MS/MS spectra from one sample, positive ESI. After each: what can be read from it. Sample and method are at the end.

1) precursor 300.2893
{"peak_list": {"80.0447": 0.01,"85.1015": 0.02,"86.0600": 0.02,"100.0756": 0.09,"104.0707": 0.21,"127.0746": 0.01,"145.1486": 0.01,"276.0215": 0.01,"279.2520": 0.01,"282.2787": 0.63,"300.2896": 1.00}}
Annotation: Tentatively the lipid SPB 18:1;O2 (C18H37NO2, [M+H]+). Confidence 0.57. Retention 301 s.
Peaks:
100.0756: C5H10NO+
104.0707: C4H10NO2+ loss of C14H28
282.2787: C18H36NO+ loss of H2O
300.2896: C18H38NO2+ (precursor)

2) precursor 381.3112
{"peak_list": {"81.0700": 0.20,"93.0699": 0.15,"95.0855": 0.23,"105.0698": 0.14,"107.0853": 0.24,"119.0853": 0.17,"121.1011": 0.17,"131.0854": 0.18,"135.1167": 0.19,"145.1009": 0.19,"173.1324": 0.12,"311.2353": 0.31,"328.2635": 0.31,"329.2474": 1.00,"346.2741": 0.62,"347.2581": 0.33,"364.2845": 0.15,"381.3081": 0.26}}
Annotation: Mass differences fit NH3 to 364.2845, H2O + NH3 to 346.2741. Formula candidates: C22H41N2O3+ (score 0.91, explains 78%). If right, neutral C22H40N2O3, [M+H]+. Assuming C22H41N2O3+: assigned ions: 364.2845 C22H38NO3+, 346.2741 C22H36NO2+, 328.2635 C22H34NO+, 173.1324 C13H17+, 145.1009 C11H13+, 135.1167 C10H15+, 131.0854 C10H11+, 121.1011 C9H13+, 119.0853 C9H11+, 107.0853 C8H11+, 105.0698 C8H9+, 95.0855 C7H11+, 93.0699 C7H9+, 81.0700 C6H9+. Retention 271 s.

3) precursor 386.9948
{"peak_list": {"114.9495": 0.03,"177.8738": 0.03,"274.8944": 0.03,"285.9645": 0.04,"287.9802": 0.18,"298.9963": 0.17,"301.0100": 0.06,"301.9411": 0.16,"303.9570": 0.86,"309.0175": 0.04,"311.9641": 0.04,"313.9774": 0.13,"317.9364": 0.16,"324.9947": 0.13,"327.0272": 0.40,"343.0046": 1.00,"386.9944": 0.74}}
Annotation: Mass differences fit CO2 to 343.0046. Formula candidates: C13H11N2O8S2+ (score 0.85, explains 91%). If right, neutral C13H10N2O8S2, [M+H]+. Assuming C13H11N2O8S2+: fragment formulas: 343.0046 C12H11N2O6S2+, 327.0272 C12H11N2O7S+, 324.9947 C12H9N2O5S2+, 313.9774 C11H8NO6S2+, 309.0175 C12H9N2O6S+, 303.9570 C9H6NO7S2+, 298.9963 C10H7N2O7S+, 287.9802 C9H6NO8S+. Retention 275 s.

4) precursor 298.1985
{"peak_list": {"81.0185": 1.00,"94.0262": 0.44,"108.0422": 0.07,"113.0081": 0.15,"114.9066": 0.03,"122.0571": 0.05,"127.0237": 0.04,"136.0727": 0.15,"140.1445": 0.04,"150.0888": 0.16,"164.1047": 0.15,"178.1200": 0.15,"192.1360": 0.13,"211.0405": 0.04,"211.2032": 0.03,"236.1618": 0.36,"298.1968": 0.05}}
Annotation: Ion formula probably C14H29NNaO4+. Another ion of the same compound would help confirm this. Confidence 0.72. Retention 241 s.
Peaks:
81.0185: CH5O4+
94.0262: C3H5NNaO+
108.0422: C4H7NNaO+ loss of C10H22O3
122.0571: C5H9NNaO+ loss of C9H20O3
136.0727: C6H11NNaO+ loss of C8H18O3
150.0888: C7H13NNaO+ loss of C7H16O3
164.1047: C8H15NNaO+ loss of C6H14O3
178.1200: C9H17NNaO+ loss of C5H12O3
192.1360: C10H19NNaO+ loss of C4H10O3
236.1618: C12H23NNaO2+ loss of C2H6O2
298.1968: C14H29NNaO4+ (precursor)

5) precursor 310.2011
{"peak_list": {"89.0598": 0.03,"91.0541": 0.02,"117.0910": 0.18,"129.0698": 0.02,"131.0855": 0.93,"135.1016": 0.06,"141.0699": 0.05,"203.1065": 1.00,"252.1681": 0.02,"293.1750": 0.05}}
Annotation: C17H28NO4+; most likely C17H24O4 as [M+NH4]+. No structure assigned. Confidence 0.99. Retention 294 s.
Peaks:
117.0910: C6H13O2+ loss of C11H15NO2
131.0855: C10H11+ loss of C7H17NO4
135.1016: C6H15O3+ loss of C11H13NO
141.0699: C11H9+ loss of C6H19NO4
293.1750: C17H25O4+ loss of NH3

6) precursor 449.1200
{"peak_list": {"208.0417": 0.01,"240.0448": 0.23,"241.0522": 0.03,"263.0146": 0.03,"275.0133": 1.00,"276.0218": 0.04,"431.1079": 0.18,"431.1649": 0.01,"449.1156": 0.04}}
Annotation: Mass differences fit H2O to 431.1079. Formula candidates: C20H21N2O10+ (score 0.65, explains 91%); C21H25N2O5S2+ (score 0.19, explains 96%). If right, neutral C20H20N2O10, [M+H]+. Assuming C20H21N2O10+: main product ions: 431.1079 C20H19N2O9+, 275.0133 C8H7N2O9+. Retention 298 s.

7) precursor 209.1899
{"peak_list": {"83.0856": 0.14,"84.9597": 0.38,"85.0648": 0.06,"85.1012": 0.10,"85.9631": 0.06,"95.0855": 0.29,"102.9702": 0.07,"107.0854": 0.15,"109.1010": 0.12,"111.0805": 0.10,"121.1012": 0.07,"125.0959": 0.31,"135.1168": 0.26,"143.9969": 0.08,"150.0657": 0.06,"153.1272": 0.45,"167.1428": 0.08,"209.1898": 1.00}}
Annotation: The ion is C14H25O+. Confidence 1.00. Retention 276 s.
Chance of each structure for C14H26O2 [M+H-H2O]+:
2,4,7,9-Tetramethyl-5-decyne-4,7-diol, CC(C)CC(C)(O)C#CC(C)(O)CC(C)C: 0.30
not listed: 0.70
Peaks:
83.0856: C6H11+ loss of C8H14O
85.0648: C5H9O+ loss of C9H16
85.1012: C6H13+ loss of C8H12O
95.0855: C7H11+ loss of C7H14O
107.0854: C8H11+ loss of C6H14O
109.1010: C8H13+ loss of C6H12O
111.0805: C7H11O+ loss of C7H14
121.1012: C9H13+ loss of C5H12O
125.0959: C8H13O+ loss of C6H12
135.1168: C10H15+ loss of C4H10O
153.1272: C10H17O+ loss of C4H8
167.1428: C11H19O+ loss of C3H6
209.1898: C14H25O+ (precursor)

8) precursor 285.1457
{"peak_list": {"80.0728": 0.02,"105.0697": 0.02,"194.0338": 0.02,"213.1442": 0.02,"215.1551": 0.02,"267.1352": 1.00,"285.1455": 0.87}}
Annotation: Mass differences fit H2O to 267.1352. Formula candidates: C13H21N2O5+ (score 0.16, explains 68%); C16H22NaO3+ (score 0.09, explains 68%). Retention 246 s.

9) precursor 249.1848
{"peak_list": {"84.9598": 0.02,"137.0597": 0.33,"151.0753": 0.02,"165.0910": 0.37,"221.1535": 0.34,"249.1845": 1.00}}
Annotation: C16H25O2+; most likely C16H24O2 as [M+H]+. No structure assigned. Confidence 0.70. Retention 258 s.
Chance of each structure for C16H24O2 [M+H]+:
2-hexyl-6-methoxy-4-prop-2-enylphenol, C=CCc1cc(CCCCCC)c(O)c(OC)c1: 0.23
3-hexyl-2-methoxy-4-prop-2-enylphenol, C=CCc1ccc(O)c(OC)c1CCCCCC: 0.04
not listed: 0.73
Peaks:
137.0597: C8H9O2+ loss of C8H16
151.0753: C9H11O2+ loss of C7H14
165.0910: C10H13O2+ loss of C6H12
221.1535: C14H21O2+ loss of C2H4
249.1845: C16H25O2+ (precursor)

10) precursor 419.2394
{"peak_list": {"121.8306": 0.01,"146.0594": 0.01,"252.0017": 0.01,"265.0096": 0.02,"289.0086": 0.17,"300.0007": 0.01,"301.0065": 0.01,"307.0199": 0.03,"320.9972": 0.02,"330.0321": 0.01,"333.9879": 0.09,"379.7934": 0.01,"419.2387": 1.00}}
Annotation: The ion is C22H36NaO6+. Another ion of the same compound would help confirm this. Retention 274 s.

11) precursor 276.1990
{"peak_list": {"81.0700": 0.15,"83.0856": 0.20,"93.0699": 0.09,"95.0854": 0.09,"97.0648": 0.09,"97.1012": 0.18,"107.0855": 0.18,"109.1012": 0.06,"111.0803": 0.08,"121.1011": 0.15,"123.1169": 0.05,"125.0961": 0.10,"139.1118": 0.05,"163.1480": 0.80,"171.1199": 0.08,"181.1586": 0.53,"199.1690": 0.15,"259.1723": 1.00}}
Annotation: Mass differences fit NH3 to 259.1723. Formula candidates: C14H30NO2S+ (score 0.89, explains 100%). If right, neutral C14H29NO2S, [M+H]+. Assuming C14H30NO2S+: peaks explained: 259.1723 C14H27O2S+, 199.1690 C12H23O2+, 181.1586 C12H21O+, 171.1199 C10H19S+, 163.1480 C12H19+, 139.1118 C9H15O+, 125.0961 C8H13O+, 123.1169 C9H15+, 121.1011 C9H13+, 111.0803 C7H11O+, 109.1012 C8H13+, 107.0855 C8H11+, 97.1012 C7H13+, 97.0648 C6H9O+, 95.0854 C7H11+, 93.0699 C7H9+, 83.0856 C6H11+, 81.0700 C6H9+. Retention 251 s.

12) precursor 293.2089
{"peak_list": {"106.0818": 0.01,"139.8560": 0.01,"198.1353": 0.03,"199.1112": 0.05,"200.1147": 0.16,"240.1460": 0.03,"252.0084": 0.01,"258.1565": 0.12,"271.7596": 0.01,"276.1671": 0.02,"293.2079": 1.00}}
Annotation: Ion formula probably C16H30NaO3+. Another ion of the same compound would help confirm this. Retention 285 s.

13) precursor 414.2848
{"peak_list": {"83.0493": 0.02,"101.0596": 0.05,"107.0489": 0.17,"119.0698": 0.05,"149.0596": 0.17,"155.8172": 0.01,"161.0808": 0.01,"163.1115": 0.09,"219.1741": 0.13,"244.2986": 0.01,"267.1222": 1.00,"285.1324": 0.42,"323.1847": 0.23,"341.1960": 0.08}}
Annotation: The ion is C22H40NO6+. Much of the strong signal is not assigned to this ion. Retention 276 s.

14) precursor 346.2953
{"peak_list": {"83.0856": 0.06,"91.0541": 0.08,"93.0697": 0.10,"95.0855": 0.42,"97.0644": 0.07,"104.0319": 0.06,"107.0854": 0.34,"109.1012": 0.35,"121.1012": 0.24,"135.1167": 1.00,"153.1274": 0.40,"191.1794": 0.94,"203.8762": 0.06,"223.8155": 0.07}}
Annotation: C19H40NO4+; most likely C19H36O4 as [M+NH4]+. No structure assigned. Confidence 0.72. Retention 287 s.
Peaks:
83.0856: C6H11+
91.0541: C7H7+
93.0697: C7H9+
95.0855: C7H11+
97.0644: C6H9O+
107.0854: C8H11+
109.1012: C8H13+
121.1012: C9H13+
135.1167: C10H15+
153.1274: C10H17O+ loss of C9H23NO3

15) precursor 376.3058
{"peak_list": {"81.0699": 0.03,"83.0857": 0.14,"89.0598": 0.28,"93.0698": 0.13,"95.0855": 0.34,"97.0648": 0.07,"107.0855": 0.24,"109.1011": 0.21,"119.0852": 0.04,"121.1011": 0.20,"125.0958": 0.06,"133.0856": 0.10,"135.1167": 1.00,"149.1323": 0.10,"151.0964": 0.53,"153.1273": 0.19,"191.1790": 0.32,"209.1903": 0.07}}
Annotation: C20H42NO5+; most likely C20H38O5 as [M+NH4]+. No structure assigned. Confidence 0.89. Retention 287 s.
Peaks:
83.0857: C6H11+
93.0698: C7H9+
95.0855: C7H11+
97.0648: C6H9O+
107.0855: C8H11+
109.1011: C8H13+
121.1011: C9H13+
125.0958: C8H13O+
135.1167: C10H15+
149.1323: C11H17+
151.0964: C6H15O4+
153.1273: C10H17O+
191.1790: C14H23+ loss of C6H19NO5

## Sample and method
Source: Pseudomonas
Instrument: Q Exactive
Preparation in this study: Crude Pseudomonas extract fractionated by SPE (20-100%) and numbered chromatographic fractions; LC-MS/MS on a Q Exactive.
Fraction: 20
Study: Fractions Pseudomonas
Tags: Bioactivity guided fractionation
